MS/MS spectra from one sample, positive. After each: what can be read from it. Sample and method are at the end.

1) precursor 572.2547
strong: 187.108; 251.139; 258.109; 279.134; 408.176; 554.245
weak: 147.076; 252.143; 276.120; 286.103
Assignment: Precursor loses H2O to 554.245. Formula candidates: C29H38N3O9+ 0.17; C33H38N3O4S+ 0.17. Observed at 2.2 min.

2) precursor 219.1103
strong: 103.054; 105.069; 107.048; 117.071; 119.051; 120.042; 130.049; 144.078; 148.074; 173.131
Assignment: Best ion formula, uncertain: C12H15N2O2+. Observed at 2.4 min.
Peak assignments: 103.054 C8H7+ | 105.069 C8H9+ | 107.048 C7H7O+ | 117.071 C9H9+ | 120.042 C7H6NO+ (loss of C5H9NO) | 144.078 C10H10N+ (loss of C2H5NO2) | 148.074 C9H10NO+ (loss of C3H5NO)

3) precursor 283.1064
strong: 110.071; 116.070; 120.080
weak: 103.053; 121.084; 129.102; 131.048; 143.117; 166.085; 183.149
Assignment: Likely cyclo(tyrosyl-prolyl), O=C1NC(Cc2ccc(O)cc2)C(=O)N2CCCC12 or a close isomer (C14H16N2O3, [M+Na]+). Another ion of the same compound would help confirm this. Observed at 2.4 min.
Peak assignments: 103.053 C8H7+ | 116.070 C5H10NO2+ | 129.102 C6H13N2O+ | 131.048 C9H7O+ | 166.085 C9H12NO2+

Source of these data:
Sample origin: Photorhabdus or Xenorhabdus
MS platform: impact
Preparation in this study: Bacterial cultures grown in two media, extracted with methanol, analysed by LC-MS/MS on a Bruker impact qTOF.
Material: bacterial culture extract
Method: Bruker impact qTOF LC-MS/MS
Extract: methanol
Data set: PhotoXeno Thai screen
